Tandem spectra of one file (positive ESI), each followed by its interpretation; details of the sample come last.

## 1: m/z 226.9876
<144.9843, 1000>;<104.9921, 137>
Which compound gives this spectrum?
Likely salt cluster ion: C4H7O5Na4+. This scan alone may not settle the call. (p = 0.95). tR 3.2 min.

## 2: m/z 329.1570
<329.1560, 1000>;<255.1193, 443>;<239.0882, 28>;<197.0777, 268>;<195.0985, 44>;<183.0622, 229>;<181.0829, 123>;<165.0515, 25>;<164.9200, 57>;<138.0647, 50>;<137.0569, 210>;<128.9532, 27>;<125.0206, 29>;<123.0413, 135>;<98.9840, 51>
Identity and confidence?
Likely formula C14H26O7 ([M+Na]+, ion C14H26NaO7+). (p = 0.72). tR 3.3 min.
Fragment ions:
329.1560 C14H26NaO7+ (precursor)
255.1193 C11H20NaO5+
239.0882 C10H16NaO5+
197.0777 C8H14NaO4+
195.0985 C9H16NaO3+
183.0622 C7H12NaO4+
181.0829 C8H14NaO3+
165.0515 C7H10NaO3+
137.0569 C6H10NaO2+
125.0206 C4H6NaO3+
123.0413 C5H8NaO2+

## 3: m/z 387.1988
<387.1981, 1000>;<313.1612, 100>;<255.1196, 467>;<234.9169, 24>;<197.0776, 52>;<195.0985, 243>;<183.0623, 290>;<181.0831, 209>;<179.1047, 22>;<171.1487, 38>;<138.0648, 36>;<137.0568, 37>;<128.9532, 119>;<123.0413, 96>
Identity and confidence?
Likely formula C17H32O8 ([M+Na]+, ion C17H32NaO8+). (p = 0.84). tR 3.3 min.
Fragment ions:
387.1981 C17H32NaO8+ (precursor)
313.1612 C14H26NaO6+
255.1196 C11H20NaO5+
197.0776 C8H14NaO4+
195.0985 C9H16NaO3+
183.0623 C7H12NaO4+
181.0831 C8H14NaO3+
179.1047 C9H16NaO2+
137.0568 C6H10NaO2+
123.0413 C5H8NaO2+

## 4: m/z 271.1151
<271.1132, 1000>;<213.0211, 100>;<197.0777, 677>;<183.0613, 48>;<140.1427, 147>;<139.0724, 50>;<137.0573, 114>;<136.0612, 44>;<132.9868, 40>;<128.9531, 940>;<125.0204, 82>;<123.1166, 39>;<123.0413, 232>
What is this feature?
Ion formula probably C11H20NaO6+. This spectrum alone may not be enough to confirm it. tR 3.3 min.

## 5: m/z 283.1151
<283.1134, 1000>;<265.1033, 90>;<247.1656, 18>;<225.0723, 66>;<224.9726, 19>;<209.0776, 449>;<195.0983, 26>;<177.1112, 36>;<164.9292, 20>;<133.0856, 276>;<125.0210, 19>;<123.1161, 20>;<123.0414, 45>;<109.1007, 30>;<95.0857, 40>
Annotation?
Likely formula C12H20O6 ([M+Na]+, ion C12H20NaO6+). (p = 0.78). tR 3.3 min.
Fragment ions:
283.1134 C12H20NaO6+ (precursor)
265.1033 C12H18NaO5+
225.0723 C9H14NaO5+
209.0776 C9H14NaO4+
195.0983 C9H16NaO3+
177.1112 C8H17O4+
133.0856 C6H13O3+
125.0210 C4H6NaO3+
123.1161 C9H15+
123.0414 C5H8NaO2+
109.1007 C8H13+
95.0857 C7H11+
Chance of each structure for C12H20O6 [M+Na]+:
1,2,3-tripropanoylglycerol, CCC(=O)OCC(COC(=O)CC)OC(=O)CC, p=0.04
CC1(C)OCC(C2OC3OC(C)(C)OC3C2O)O1, p=0.04
CC1(C)OCC(C2OC(O)C3OC(C)(C)OC32)O1, p=0.03
other, p=0.89

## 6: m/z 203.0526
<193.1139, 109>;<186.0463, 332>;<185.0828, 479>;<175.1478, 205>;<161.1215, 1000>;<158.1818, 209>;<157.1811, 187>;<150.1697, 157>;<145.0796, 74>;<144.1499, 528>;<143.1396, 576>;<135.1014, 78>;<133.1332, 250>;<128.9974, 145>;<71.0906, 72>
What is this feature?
Unknown. tR 3.5 min.

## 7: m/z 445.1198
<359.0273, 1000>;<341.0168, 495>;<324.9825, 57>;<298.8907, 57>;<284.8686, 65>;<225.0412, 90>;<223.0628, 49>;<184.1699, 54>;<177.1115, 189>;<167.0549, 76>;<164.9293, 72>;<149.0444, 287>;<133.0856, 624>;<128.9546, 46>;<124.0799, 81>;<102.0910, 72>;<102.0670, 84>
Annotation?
Likely siloxane background ion. (p = 0.95). tR 3.7 min.

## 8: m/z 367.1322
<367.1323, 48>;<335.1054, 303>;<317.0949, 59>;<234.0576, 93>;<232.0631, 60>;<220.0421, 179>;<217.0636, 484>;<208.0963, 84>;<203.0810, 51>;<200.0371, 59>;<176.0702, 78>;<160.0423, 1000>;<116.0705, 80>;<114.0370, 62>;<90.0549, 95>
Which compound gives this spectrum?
Tentatively COC(=O)C(NC(=O)Cc1ccccc1)C1NC(C(=O)O)C(C)(C)S1 or a related isomer (C17H22N2O5S, [M+H]+). Class: Carboxylic acids and derivatives. (p = 0.52). tR 3.7 min.
Fragment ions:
367.1323 C17H23N2O5S+ (precursor)
335.1054 C16H19N2O4S+
317.0949 C16H17N2O3S+
234.0576 C12H12NO2S+
232.0631 C9H14NO4S+
220.0421 C11H10NO2S+
208.0963 C11H14NO3+
203.0810 C11H11N2O2+
200.0371 C8H10NO3S+
176.0702 C10H10NO2+
160.0423 C6H10NO2S+
116.0705 C5H10NO2+
114.0370 C5H8NS+
90.0549 C3H8NO2+
Chance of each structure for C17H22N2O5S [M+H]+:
COC(=O)C(NC(=O)Cc1ccccc1)C1NC(C(=O)O)C(C)(C)S1, p=0.42
other, p=0.58

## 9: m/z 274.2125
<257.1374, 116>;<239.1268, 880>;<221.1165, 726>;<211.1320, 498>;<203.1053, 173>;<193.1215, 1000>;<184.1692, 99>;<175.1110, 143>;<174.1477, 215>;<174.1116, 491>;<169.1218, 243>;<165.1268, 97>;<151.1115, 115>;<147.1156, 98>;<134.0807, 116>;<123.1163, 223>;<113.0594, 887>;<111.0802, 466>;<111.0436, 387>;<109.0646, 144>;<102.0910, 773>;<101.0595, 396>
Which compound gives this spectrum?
By mass alone: 134.0807 C5H12NO3+, 123.1163 C9H15+. tR 3.8 min.

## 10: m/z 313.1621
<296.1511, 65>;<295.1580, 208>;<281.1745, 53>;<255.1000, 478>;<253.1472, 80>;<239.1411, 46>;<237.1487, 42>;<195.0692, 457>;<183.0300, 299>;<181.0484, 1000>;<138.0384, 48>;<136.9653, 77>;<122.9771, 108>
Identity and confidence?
Ion formula probably C14H26NaO6+. This scan alone may not settle the call. Much of the strong signal is not assigned to this ion. tR 4.1 min.

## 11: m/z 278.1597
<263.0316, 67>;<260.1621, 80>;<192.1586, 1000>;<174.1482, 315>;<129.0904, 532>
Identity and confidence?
Ranked ion formulas (unconfirmed): C12H24NO6+ (score 0.71, explains 65%). If C12H24NO6+: peaks explained: 192.1586 C9H22NO3+, 174.1482 C9H20NO2+, 129.0904 C7H13O2+. Neutral losses: C3H2O3 to 192.1586. tR 4.1 min.

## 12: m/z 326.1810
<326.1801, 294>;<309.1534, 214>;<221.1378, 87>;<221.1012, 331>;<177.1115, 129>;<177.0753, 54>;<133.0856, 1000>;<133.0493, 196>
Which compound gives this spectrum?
Tentatively 1,3,6,9,12,15,18-heptaoxacycloicosan-2-one, O=C1OCCOCCOCCOCCOCCOCCO1 (C13H24O8, [M+NH4]+). (p = 0.70). tR 4.1 min.
Fragment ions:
326.1801 C13H28NO8+ (precursor)
309.1534 C13H25O8+
221.1378 C10H21O5+
221.1012 C9H17O6+
177.1115 C8H17O4+
177.0753 C7H13O5+
133.0856 C6H13O3+
133.0493 C5H9O4+
Chance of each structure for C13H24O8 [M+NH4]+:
1,3,6,9,12,15,18-heptaoxacycloicosan-2-one, O=C1OCCOCCOCCOCCOCCOCCO1, p=0.70
1,4,7,10,13,16-hexaoxacyclooctadecane-2-carboxylic acid, O=C(O)C1COCCOCCOCCOCCOCCO1, p=0.05
other, p=0.25

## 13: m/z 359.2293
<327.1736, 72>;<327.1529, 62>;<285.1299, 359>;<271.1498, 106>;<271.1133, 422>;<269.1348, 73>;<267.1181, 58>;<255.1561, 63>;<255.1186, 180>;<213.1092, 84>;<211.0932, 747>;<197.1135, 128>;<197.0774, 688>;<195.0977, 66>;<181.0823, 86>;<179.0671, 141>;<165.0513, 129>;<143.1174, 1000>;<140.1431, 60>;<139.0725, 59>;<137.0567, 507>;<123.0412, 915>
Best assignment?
By mass alone: 140.1431 C9H18N+. tR 4.1 min.

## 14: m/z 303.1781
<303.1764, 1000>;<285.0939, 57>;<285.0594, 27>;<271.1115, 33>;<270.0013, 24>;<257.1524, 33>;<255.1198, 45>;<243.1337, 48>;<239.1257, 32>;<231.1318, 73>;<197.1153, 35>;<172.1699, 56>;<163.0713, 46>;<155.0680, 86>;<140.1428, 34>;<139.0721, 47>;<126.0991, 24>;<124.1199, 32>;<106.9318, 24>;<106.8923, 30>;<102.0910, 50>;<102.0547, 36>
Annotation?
By mass alone: 172.1699 C10H22NO+, 140.1428 C9H18N+, 102.0547 C4H8NO2+. tR 4.2 min.

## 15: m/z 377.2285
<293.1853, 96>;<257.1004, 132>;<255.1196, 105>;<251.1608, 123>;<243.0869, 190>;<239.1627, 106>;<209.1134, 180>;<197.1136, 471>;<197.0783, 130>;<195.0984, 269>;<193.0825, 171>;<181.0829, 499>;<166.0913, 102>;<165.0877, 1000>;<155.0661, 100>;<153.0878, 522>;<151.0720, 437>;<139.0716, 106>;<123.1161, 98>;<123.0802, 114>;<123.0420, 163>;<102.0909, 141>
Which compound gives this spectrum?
By mass alone: 123.1161 C9H15+. tR 4.2 min.

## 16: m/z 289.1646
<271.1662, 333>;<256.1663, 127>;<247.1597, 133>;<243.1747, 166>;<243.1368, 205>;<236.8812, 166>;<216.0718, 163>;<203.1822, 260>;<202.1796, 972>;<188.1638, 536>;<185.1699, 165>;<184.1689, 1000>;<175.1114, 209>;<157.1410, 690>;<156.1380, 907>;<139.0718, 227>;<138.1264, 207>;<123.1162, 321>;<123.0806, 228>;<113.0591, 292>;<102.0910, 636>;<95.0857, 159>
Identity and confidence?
By mass alone: 123.1162 C9H15+, 95.0857 C7H11+. tR 4.3 min.

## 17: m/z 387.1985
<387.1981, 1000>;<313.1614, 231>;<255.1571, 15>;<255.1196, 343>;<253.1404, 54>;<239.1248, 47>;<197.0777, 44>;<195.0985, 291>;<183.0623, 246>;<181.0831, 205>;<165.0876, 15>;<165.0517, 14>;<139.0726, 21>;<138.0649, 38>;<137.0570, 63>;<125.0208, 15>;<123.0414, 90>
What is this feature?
Likely formula C17H32O8 ([M+Na]+, ion C17H32NaO8+). (p = 0.86). tR 4.4 min.
Fragment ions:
387.1981 C17H32NaO8+ (precursor)
255.1571 C12H24NaO4+
255.1196 C11H20NaO5+
253.1404 C12H22NaO4+
239.1248 C11H20NaO4+
197.0777 C8H14NaO4+
195.0985 C9H16NaO3+
183.0623 C7H12NaO4+
181.0831 C8H14NaO3+
165.0876 C8H14NaO2+
165.0517 C7H10NaO3+
139.0726 C6H12NaO2+
137.0570 C6H10NaO2+
125.0208 C4H6NaO3+
123.0414 C5H8NaO2+

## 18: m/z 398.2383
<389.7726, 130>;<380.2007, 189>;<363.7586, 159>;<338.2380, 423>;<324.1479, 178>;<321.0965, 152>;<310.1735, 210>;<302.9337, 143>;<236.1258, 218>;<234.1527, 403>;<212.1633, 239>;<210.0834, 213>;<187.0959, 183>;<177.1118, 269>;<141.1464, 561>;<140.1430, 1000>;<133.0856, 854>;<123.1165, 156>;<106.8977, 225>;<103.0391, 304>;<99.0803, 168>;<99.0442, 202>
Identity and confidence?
Ion formula probably C17H36NO9+. This ion alone may not settle the call. (p = 0.66). tR 4.6 min.
Fragment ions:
212.1633 C12H22NO2+
187.0959 C9H15O4+
177.1118 C8H17O4+
133.0856 C6H13O3+
123.1165 C9H15+
103.0391 C4H7O3+
99.0803 C6H11O+
99.0442 C5H7O2+

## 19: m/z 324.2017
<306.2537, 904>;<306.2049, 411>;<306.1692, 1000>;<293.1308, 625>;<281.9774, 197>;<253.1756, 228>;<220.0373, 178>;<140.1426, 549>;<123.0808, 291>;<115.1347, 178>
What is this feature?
By mass alone: 140.1426 C9H18N+, 123.0808 C8H11O+. tR 4.6 min.

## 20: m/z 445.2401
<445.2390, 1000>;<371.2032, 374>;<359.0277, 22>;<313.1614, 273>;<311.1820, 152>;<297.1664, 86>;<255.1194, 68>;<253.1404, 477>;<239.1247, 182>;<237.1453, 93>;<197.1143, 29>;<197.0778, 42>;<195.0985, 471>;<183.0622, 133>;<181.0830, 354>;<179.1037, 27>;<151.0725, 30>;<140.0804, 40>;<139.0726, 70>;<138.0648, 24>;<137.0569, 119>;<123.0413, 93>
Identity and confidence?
Ion formula probably C20H38NaO9+. (p = 0.69). tR 4.7 min.
Fragment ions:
445.2390 C20H38NaO9+ (precursor)
313.1614 C14H26NaO6+
311.1820 C15H28NaO5+
297.1664 C14H26NaO5+
255.1194 C11H20NaO5+
253.1404 C12H22NaO4+
239.1247 C11H20NaO4+
237.1453 C12H22NaO3+
197.1143 C9H18NaO3+
197.0778 C8H14NaO4+
195.0985 C9H16NaO3+
183.0622 C7H12NaO4+
181.0830 C8H14NaO3+
179.1037 C9H16NaO2+
151.0725 C7H12NaO2+
139.0726 C6H12NaO2+
137.0569 C6H10NaO2+
123.0413 C5H8NaO2+

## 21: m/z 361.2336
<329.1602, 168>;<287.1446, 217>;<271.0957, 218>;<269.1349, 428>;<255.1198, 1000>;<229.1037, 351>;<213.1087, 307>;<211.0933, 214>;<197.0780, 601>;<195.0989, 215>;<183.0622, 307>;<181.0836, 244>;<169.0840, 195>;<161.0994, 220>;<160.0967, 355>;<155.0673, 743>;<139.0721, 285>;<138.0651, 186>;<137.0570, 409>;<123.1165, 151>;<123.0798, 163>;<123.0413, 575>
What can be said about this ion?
By mass alone: 123.1165 C9H15+. tR 4.7 min.

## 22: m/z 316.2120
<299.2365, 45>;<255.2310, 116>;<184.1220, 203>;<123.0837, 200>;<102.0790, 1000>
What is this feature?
The ion is C16H30NO5+. This scan alone may not settle the call. Much of the strong signal is not assigned to this ion. tR 4.8 min.

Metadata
Source: Homo sapiens
MS platform: LTQ Orbitrap Velos
Sample: treatment: icMERS-CoV infection; material: primary lung fibroblasts; time: 36 h; method: lipidomics LC-MS/MS, HSST3 column, positive mode
Title: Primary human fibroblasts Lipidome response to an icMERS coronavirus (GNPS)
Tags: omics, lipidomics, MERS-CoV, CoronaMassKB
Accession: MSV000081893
